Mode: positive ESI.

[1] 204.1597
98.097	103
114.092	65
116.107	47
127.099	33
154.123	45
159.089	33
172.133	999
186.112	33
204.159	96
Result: Ion C10H22NO3+, likely [M+H]+ of C10H21NO3; structure open. Estimated probability 0.84. It comes off at 135 s.
Peaks: 98.097: C6H12N+; 114.092: C6H12NO+ (C4H10O2 lost); 116.107: C6H14NO+ (C4H8O2 lost); 154.123: C9H16NO+ (CH6O2 lost); 172.133: C9H18NO2+ (CH4O lost); 204.159: C10H22NO3+ (precursor)

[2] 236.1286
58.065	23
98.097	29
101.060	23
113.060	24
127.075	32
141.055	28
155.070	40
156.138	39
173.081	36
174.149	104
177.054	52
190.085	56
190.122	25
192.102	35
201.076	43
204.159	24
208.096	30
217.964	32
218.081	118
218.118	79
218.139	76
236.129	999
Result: Composition C13H18NO3+; not identified further. This scan alone may not settle the call. Estimated probability 0.94. It comes off at 143 s.
Chance of each structure for C13H17NO3 [M+H]+: 9% Propylone, CCCNC(C)C(=O)c1ccc2c(c1)OCO2; 6% CCCNC(C)C(=O)c1ccc(C(=O)O)cc1 (in silico); 85% other
Peaks: 58.065: C3H8N+; 98.097: C6H12N+; 101.060: C5H9O2+; 113.060: C6H9O2+; 127.075: C7H11O2+; 141.055: C7H9O3+ (C6H9N lost); 155.070: C8H11O3+ (C5H7N lost); 177.054: C10H9O3+ (C3H9N lost); 190.085: C11H12NO2+ (C2H6O lost); 190.122: C12H16NO+ (CH2O2 lost); 192.102: C11H14NO2+ (C2H4O lost); 208.096: C11H14NO3+ (C2H4 lost); 218.118: C13H16NO2+ (H2O lost); 236.129: C13H18NO3+ (precursor)

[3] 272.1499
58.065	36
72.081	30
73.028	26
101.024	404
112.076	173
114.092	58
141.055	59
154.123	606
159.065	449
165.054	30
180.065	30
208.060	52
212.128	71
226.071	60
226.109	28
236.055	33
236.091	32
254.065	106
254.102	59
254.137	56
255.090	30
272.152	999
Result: Losses from the precursor: C2H4O2 to 212.128. Formula candidates: C13H22NO5+, score 0.86. The first would be C13H21NO5 as [M+H]+. Under C13H22NO5+: fragment formulas: 212.128 C11H18NO3+, 159.065 C7H11O4+, 154.123 C9H16NO+, 141.055 C7H9O3+, 114.092 C6H12NO+, 112.076 C6H10NO+, 101.024 C4H5O3+, 73.028 C3H5O2+, 72.081 C4H10N+, 58.065 C3H8N+. It comes off at 140 s.

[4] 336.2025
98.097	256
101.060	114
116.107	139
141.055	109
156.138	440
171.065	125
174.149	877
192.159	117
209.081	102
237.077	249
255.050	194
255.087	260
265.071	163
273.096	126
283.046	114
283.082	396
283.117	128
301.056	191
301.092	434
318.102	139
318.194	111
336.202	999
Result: Losses from the precursor: C6H10O5 to 174.149, C6H12O6 to 156.138. Low-mass fragments fit 116.107 C6H14NO+, 98.097 C6H12N+. It comes off at 155 s.

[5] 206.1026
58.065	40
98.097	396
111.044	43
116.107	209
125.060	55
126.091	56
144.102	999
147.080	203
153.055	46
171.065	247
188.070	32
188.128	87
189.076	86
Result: Composition C8H16NO5+; not identified further. This scan alone may not settle the call. Estimated probability 0.92. It comes off at 158 s.
Peaks: 111.044: C6H7O2+ (C2H9NO3 lost); 125.060: C7H9O2+ (CH7NO3 lost); 153.055: C8H9O3+ (2 H2O + NH3 lost); 171.065: C8H11O4+ (H2O + NH3 lost); 189.076: C8H13O5+ (NH3 lost)

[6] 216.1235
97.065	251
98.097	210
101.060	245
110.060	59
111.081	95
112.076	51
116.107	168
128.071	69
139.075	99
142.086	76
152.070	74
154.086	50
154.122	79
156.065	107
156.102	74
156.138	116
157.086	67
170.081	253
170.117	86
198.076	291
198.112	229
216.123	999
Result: Ion C10H18NO4+, likely [M+H]+ of C10H17NO4; structure open. Estimated probability 0.86. It comes off at 153 s.
Peaks: 97.065: C6H9O+; 98.097: C6H12N+; 101.060: C5H9O2+; 110.060: C6H8NO+; 111.081: C7H11O+; 112.076: C6H10NO+; 116.107: C6H14NO+; 128.071: C6H10NO2+ (C4H8O2 lost); 139.075: C8H11O2+ (C2H7NO2 lost); 142.086: C7H12NO2+ (C3H6O2 lost); 152.070: C8H10NO2+ (C2H8O2 lost); 154.086: C8H12NO2+ (C2H6O2 lost); 154.122: C9H16NO+ (CH2O3 lost); 156.065: C7H10NO3+ (C3H8O lost); 156.102: C8H14NO2+ (C2H4O2 lost); 157.086: C8H13O3+ (C2H5NO lost); 170.081: C8H12NO3+ (C2H6O lost); 170.117: C9H16NO2+ (CH2O2 lost); 198.112: C10H16NO3+ (H2O lost); 216.123: C10H18NO4+ (precursor)

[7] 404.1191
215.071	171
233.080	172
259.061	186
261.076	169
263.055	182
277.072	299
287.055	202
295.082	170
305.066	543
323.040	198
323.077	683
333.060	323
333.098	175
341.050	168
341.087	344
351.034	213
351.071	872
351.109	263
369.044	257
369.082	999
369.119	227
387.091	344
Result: Reads as metal adduct ion. Estimated probability 0.65. It comes off at 146 s.

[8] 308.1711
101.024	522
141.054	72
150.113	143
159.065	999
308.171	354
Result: Best ion formula, uncertain: C13H26NO7+. Estimated probability 0.85. It comes off at 148 s.
Peaks: 101.024: C4H5O3+; 141.054: C7H9O3+; 150.113: C6H16NO3+; 159.065: C7H11O4+; 308.171: C13H26NO7+ (precursor)

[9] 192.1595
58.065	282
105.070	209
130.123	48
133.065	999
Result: Composition C9H22NO3+; not identified further. It comes off at 134 s.

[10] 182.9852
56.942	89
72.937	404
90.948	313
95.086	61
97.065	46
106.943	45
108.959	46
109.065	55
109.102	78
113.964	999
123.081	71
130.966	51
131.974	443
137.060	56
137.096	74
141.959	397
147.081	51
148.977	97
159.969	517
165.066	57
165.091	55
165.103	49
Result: Reads as inorganic or metal-containing ion. Estimated probability 0.80. It comes off at 149 s.

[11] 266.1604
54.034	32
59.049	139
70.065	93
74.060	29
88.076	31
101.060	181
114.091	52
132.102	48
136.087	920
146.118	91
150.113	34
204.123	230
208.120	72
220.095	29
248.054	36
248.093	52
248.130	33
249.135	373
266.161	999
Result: Best ion formula, uncertain: C11H24NO6+. This ion alone may not settle the call. Estimated probability 0.51. It comes off at 134 s.
Peaks: 59.049: C3H7O+; 70.065: C4H8N+; 101.060: C5H9O2+; 114.091: C6H12NO+; 132.102: C6H14NO2+; 146.118: C7H16NO2+; 204.123: C9H18NO4+ (C2H6O2 lost); 249.135: C11H21O6+ (NH3 lost); 266.161: C11H24NO6+ (precursor)

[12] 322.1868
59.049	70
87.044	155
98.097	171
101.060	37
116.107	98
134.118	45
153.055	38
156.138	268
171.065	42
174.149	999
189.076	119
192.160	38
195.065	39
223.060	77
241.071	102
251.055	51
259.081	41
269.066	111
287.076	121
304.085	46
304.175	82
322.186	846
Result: Best ion formula, uncertain: C14H28NO7+. Estimated probability 0.53. It comes off at 136 s.
Peaks: 59.049: C3H7O+; 87.044: C4H7O2+; 98.097: C6H12N+; 116.107: C6H14NO+; 134.118: C6H16NO2+; 156.138: C9H18NO+; 171.065: C8H11O4+; 174.149: C9H20NO2+; 189.076: C8H13O5+; 304.175: C14H26NO6+ (H2O lost); 322.186: C14H28NO7+ (precursor)

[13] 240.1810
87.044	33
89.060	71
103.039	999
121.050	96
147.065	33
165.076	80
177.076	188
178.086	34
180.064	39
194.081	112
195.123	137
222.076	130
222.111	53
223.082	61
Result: Ion C10H26NO5+, likely [M+NH4]+ of C10H22O5; structure open. Estimated probability 0.78. It comes off at 151 s.
Peaks: 89.060: C4H9O2+; 103.039: C4H7O3+; 121.050: C4H9O4+; 195.123: C8H19O5+ (C2H7N lost)

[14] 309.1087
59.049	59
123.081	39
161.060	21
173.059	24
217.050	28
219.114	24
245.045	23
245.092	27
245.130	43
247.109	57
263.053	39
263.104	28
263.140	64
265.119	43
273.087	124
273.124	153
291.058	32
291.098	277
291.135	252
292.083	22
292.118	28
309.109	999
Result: Ion C14H17N2O6+, likely [M+H]+ of C14H16N2O6; structure open. Estimated probability 0.78. It comes off at 138 s.
Chance of each structure for C14H16N2O6 [M+H]+: 15% COc1c2n(cc(C(=O)O)c1=O)CC1OCCC(C)N1C2=O; 85% other
Peaks: 59.049: C3H7O+; 123.081: C8H11O+; 161.060: C10H9O2+; 173.059: C11H9O2+; 217.050: C12H9O4+ (C2H8N2O2 lost); 219.114: C12H15N2O2+ (C2H2O4 lost); 245.045: C13H9O5+ (CH8N2O lost); 245.092: C13H13N2O3+ (CH2O2 + H2O lost); 247.109: C13H15N2O3+ (CH2O3 lost); 263.104: C13H15N2O4+ (CH2O2 lost); 265.119: C13H17N2O4+ (CO2 lost); 273.087: C14H13N2O4+ (2 H2O lost); 291.098: C14H15N2O5+ (H2O lost); 292.083: C14H14NO6+ (NH3 lost); 309.109: C14H17N2O6+ (precursor)

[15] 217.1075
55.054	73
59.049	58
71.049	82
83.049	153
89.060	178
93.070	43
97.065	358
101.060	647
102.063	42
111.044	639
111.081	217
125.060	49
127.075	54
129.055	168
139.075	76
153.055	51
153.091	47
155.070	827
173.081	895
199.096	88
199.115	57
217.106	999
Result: [M+H]+ of C10H16O5; a weak lead is Lactone G (AA-DEG), O=C1CCCCC(=O)OCCOCCO1 or something close to it. Estimated probability 0.59. It comes off at 152 s.
Chance of each structure for C10H16O5 [M+H]+: 30% Lactone G (AA-DEG), O=C1CCCCC(=O)OCCOCCO1; 70% other
Peaks: 55.054: C4H7+; 59.049: C3H7O+; 71.049: C4H7O+; 83.049: C5H7O+; 89.060: C4H9O2+; 93.070: C7H9+; 97.065: C6H9O+; 101.060: C5H9O2+; 111.044: C6H7O2+; 111.081: C7H11O+; 125.060: C7H9O2+ (C3H8O3 lost); 127.075: C7H11O2+ (C3H6O3 lost); 129.055: C6H9O3+ (C4H8O2 lost); 139.075: C8H11O2+ (C2H6O3 lost); 153.055: C8H9O3+ (C2H8O2 lost); 153.091: C9H13O2+ (CH2O2 + H2O lost); 155.070: C8H11O3+ (C2H6O2 lost); 173.081: C8H13O4+ (C2H4O lost); 199.096: C10H15O4+ (H2O lost); 217.106: C10H17O5+ (precursor)

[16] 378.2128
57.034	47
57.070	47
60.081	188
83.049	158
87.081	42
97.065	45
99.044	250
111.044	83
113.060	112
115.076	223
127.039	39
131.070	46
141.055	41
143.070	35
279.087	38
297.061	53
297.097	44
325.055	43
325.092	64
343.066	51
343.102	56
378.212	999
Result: Best ion formula, uncertain: C17H32NO8+. This ion alone may not settle the call. Estimated probability 0.54. It comes off at 157 s.
Peaks: 57.034: C3H5O+; 57.070: C4H9+; 60.081: C3H10N+; 83.049: C5H7O+; 87.081: C5H11O+; 97.065: C6H9O+; 99.044: C5H7O2+; 111.044: C6H7O2+; 113.060: C6H9O2+; 115.076: C6H11O2+; 127.039: C6H7O3+; 131.070: C6H11O3+; 141.055: C7H9O3+; 143.070: C7H11O3+; 378.212: C17H32NO8+ (precursor)

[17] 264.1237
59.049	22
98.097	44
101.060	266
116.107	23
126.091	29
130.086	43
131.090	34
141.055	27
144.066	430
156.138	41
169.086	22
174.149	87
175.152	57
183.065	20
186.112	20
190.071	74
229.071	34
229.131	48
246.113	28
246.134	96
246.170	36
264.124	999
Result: Ion C14H18NO4+, likely [M+H]+ of C14H17NO4; structure open. Estimated probability 0.76. It comes off at 137 s.
Peaks: 59.049: C3H7O+; 98.097: C6H12N+; 101.060: C5H9O2+; 116.107: C6H14NO+; 126.091: C7H12NO+; 130.086: C6H12NO2+; 141.055: C7H9O3+; 144.066: C6H10NO3+; 169.086: C9H13O3+ (C5H5NO lost); 183.065: C9H11O4+ (C5H7N lost); 246.113: C14H16NO3+ (H2O lost); 264.124: C14H18NO4+ (precursor)

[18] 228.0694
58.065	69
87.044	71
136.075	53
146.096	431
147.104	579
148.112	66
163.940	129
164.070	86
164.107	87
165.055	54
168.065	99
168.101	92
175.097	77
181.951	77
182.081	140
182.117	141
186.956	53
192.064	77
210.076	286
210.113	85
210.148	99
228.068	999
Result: Ion C10H14NO3S+, likely [M+H]+ of C10H13NO3S; structure open. Estimated probability 0.81. It comes off at 138 s.
Peaks: 58.065: C3H8N+; 87.044: C4H7O2+; 136.075: C8H10NO+ (C2H4O2S lost); 146.096: C10H12N+ (H2O3S lost); 147.104: C10H13N+•; 148.112: C10H14N+ (SO3 lost); 164.070: C9H10NO2+ (CH4OS lost); 164.107: C10H14NO+ (O2S lost); 165.055: C9H9O3+ (CH5NS lost); 168.065: C8H10NO3+ (C2H4S lost); 168.101: C9H14NO2+ (COS lost); 182.081: C9H12NO3+ (CH2S lost); 228.068: C10H14NO3S+ (precursor)

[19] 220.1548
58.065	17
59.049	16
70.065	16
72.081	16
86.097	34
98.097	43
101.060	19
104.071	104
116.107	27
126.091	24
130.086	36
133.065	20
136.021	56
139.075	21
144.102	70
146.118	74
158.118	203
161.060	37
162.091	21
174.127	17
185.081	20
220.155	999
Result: Ion C10H22NO4+, likely [M+H]+ of C10H21NO4; structure open. Estimated probability 0.86. It comes off at 154 s.
Peaks: 58.065: C3H8N+; 59.049: C3H7O+; 70.065: C4H8N+; 72.081: C4H10N+; 86.097: C5H12N+; 98.097: C6H12N+; 101.060: C5H9O2+; 104.071: C4H10NO2+; 116.107: C6H14NO+; 126.091: C7H12NO+ (C3H10O3 lost); 130.086: C6H12NO2+ (C4H10O2 lost); 139.075: C8H11O2+ (C2H11NO2 lost); 144.102: C7H14NO2+ (C3H8O2 lost); 146.118: C7H16NO2+ (C3H6O2 lost); 158.118: C8H16NO2+ (C2H6O2 lost); 220.155: C10H22NO4+ (precursor)

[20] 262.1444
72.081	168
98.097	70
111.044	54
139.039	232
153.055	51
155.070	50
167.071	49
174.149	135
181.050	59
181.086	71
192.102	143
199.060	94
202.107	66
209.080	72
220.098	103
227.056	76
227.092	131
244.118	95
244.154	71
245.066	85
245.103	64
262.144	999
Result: Losses from the precursor: C3H6 to 220.098. Low-mass fragments fit 98.097 C6H12N+, 72.081 C4H10N+. Formula candidates: C15H20NO3+, score 0.23. It comes off at 143 s.

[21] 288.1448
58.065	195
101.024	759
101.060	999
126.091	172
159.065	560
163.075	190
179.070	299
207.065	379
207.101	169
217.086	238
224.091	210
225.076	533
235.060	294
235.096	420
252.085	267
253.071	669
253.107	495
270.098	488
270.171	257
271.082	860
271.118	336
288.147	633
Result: Best ion formula, uncertain: C13H22NO6+. Estimated probability 0.81. It comes off at 160 s.
Peaks: 58.065: C3H8N+; 101.024: C4H5O3+; 101.060: C5H9O2+; 126.091: C7H12NO+; 159.065: C7H11O4+; 163.075: C10H11O2+; 179.070: C10H11O3+; 207.065: C11H11O4+ (C2H11NO2 lost); 207.101: C12H15O3+ (CH7NO3 lost); 217.086: C13H13O3+ (H9NO3 lost); 224.091: C11H14NO4+ (C2H8O2 lost); 225.076: C11H13O5+ (C2H9NO lost); 235.096: C13H15O4+ (2 H2O + NH3 lost); 253.107: C13H17O5+ (H2O + NH3 lost); 271.118: C13H19O6+ (NH3 lost); 288.147: C13H22NO6+ (precursor)

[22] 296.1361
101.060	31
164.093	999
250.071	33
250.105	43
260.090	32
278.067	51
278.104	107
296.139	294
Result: [M+H]+ of C12H17N5O4; a weak lead is n6-ethyladenosine, CCNc1ncnc2c1ncn2C1OC(CO)C(O)C1O or something close to it. Estimated probability 0.62. It comes off at 161 s.
Chance of each structure for C12H17N5O4 [M+H]+: 11% N6,N6-Dimethyladenosine, CN(C)c1ncnc2c1ncn2C1OC(CO)C(O)C1O; 7% n6-ethyladenosine, CCNc1ncnc2c1ncn2C1OC(CO)C(O)C1O; 82% other
Peaks: 164.093: C7H10N5+; 296.139: C12H18N5O4+ (precursor)

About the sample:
Species named by the depositors: Cyanobacteria
Instrument: Q Exactive
Study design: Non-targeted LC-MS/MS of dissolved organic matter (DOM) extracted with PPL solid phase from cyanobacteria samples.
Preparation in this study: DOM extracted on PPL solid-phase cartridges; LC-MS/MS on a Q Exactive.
Extract: PPL solid phase extraction
Material: dissolved organic matter PPL extract
Data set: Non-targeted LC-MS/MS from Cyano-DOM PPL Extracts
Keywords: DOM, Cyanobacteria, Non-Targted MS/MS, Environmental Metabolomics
